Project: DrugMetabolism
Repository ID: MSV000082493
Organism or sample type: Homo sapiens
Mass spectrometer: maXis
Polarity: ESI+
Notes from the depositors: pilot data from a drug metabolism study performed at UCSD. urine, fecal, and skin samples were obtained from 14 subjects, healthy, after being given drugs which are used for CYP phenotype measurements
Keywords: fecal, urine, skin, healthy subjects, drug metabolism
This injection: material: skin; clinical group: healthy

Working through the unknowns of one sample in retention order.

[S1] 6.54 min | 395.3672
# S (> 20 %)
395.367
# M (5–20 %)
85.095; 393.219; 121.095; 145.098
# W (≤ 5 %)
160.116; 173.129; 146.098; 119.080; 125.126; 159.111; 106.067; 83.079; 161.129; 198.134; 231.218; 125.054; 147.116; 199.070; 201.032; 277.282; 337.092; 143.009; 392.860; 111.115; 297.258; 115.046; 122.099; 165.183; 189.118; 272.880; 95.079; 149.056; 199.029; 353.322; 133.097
Ion formula probably C29H47+. A better scan would help confirm this.

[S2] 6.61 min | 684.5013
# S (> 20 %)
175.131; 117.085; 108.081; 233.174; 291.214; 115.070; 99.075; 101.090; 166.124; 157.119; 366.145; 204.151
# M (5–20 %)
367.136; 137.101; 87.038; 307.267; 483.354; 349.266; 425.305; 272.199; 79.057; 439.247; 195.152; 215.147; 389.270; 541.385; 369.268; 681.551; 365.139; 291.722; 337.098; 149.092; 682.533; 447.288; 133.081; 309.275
By mass alone: 108.081 C7H10N+. No confident formula. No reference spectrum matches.

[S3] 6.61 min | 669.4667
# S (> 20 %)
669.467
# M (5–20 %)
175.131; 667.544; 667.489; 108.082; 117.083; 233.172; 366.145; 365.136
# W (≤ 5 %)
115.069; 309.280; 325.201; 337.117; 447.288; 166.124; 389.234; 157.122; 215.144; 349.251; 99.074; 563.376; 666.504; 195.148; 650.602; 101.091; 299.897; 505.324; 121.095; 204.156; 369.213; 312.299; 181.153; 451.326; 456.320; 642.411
By mass alone: 121.095 C4H13N2O2+, 108.082 C7H10N+. No confident formula. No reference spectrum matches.

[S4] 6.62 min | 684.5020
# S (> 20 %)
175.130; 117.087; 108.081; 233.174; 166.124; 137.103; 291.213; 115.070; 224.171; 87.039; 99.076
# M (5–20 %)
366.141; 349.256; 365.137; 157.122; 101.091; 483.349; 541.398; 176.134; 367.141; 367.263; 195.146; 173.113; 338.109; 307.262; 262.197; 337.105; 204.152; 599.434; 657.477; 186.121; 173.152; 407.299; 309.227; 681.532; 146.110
By mass alone: 166.124 C10H16NO+, 108.081 C7H10N+. No confident formula. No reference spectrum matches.

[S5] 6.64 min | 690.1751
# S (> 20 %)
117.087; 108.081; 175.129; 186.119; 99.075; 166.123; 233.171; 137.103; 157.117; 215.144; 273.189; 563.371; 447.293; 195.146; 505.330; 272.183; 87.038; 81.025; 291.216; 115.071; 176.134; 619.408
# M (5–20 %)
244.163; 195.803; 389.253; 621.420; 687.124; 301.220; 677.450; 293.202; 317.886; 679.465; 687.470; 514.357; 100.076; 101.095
By mass alone: 166.123 C10H16NO+, 108.081 C7H10N+. No confident formula. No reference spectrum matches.

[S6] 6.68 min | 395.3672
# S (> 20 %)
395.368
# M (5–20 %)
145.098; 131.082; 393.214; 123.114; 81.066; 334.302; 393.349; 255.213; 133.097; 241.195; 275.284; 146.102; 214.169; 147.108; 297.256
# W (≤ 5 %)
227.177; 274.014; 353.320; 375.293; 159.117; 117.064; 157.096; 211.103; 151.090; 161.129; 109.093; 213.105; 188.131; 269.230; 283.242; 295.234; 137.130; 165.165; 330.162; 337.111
Ion formula probably C29H47+. A better scan would help confirm this.

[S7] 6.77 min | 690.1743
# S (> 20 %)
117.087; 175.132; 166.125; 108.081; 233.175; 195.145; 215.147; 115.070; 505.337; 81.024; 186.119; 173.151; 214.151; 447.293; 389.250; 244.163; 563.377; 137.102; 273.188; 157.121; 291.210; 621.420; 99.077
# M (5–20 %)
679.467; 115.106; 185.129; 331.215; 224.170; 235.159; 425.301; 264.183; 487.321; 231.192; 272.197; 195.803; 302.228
By mass alone: 108.081 C7H10N+. No confident formula. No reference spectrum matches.

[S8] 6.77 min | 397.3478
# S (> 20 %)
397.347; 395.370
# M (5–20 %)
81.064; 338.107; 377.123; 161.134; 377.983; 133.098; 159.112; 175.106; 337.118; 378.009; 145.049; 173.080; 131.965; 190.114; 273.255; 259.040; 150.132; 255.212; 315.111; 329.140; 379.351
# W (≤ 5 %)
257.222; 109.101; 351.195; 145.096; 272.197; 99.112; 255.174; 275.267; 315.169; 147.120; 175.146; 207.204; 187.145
Ion formula probably C28H45O+. A better scan would help confirm this.

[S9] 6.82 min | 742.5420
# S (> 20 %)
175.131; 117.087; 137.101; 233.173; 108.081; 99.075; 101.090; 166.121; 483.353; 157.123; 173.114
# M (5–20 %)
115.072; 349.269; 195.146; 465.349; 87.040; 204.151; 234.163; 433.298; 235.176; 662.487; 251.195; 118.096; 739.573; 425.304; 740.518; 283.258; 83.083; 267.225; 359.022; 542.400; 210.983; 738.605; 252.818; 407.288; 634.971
By mass alone: 157.123 C9H17O2+, 118.096 C4H12N3O+, 108.081 C7H10N+. No confident formula. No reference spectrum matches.

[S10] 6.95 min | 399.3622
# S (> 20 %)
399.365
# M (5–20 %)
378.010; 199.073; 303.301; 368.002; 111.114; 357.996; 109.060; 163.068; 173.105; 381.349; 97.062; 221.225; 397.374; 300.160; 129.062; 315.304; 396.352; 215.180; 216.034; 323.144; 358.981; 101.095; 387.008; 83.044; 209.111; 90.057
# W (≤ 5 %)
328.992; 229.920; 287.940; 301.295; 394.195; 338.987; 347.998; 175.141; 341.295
Ion formula probably C28H47O+.

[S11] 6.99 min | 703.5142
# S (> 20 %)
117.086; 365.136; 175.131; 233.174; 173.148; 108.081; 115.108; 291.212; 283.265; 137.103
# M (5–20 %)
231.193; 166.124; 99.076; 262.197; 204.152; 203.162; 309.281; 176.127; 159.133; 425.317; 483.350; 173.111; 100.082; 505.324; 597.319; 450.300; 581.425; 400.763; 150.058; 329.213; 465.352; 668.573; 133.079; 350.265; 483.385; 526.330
By mass alone: 166.124 C10H16NO+, 108.081 C7H10N+. No confident formula. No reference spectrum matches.

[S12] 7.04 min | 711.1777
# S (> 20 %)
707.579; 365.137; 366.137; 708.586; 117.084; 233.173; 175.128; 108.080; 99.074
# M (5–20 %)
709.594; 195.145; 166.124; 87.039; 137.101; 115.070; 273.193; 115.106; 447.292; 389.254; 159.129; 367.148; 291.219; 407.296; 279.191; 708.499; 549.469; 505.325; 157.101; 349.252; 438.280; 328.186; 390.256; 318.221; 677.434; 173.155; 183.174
By mass alone: 173.155 C10H21O2+, 166.124 C10H16NO+, 157.101 C12H13+. No confident formula. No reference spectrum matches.

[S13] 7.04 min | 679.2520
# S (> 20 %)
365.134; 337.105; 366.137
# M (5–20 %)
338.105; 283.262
Tentative formulas, best first: C40H39O10+, score 0.15. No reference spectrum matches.

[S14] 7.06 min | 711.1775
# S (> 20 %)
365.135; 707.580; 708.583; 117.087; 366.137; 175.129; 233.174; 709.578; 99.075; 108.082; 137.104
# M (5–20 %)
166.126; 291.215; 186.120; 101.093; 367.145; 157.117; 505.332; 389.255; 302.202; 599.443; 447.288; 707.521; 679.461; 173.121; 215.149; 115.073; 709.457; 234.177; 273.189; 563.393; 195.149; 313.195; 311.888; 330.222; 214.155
By mass alone: 108.082 C7H10N+. No confident formula. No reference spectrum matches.

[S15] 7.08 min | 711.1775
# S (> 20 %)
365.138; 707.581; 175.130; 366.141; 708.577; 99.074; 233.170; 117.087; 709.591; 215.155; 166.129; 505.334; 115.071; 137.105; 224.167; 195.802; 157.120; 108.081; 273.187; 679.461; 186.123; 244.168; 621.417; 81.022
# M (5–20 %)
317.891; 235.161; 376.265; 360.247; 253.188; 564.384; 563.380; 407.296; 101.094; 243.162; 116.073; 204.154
By mass alone: 108.081 C7H10N+. No confident formula. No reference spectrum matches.

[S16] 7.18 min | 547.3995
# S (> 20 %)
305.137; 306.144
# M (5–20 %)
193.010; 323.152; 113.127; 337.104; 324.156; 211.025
Likely formula C33H54O6 ([M+H]+, ion C33H55O6+). Confidence 0.94.
Peak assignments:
- 305.137 = C17H21O5+
- 193.010 = C9H5O5+
Structure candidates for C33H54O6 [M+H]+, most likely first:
- Tris(2-ethylhexyl)trimellitate, CCCCC(CC)COC(=O)c1ccc(C(=O)OCC(CC)CCCC)c(C(=O)OCC(CC)CCCC)c1 0.30
- trioctyl benzene-1,2,4-tricarboxylate, CCCCCCCCOC(=O)c1ccc(C(=O)OCCCCCCCC)c(C(=O)OCCCCCCCC)c1 0.14
- tris(6-methylheptyl) benzene-1,2,4-tricarboxylate, CC(C)CCCCCOC(=O)c1ccc(C(=O)OCCCCCC(C)C)c(C(=O)OCCCCCC(C)C)c1 0.09
- trioctan-2-yl benzene-1,2,4-tricarboxylate, CCCCCCC(C)OC(=O)c1ccc(C(=O)OC(C)CCCCCC)c(C(=O)OC(C)CCCCCC)c1 0.04
- something else 0.43
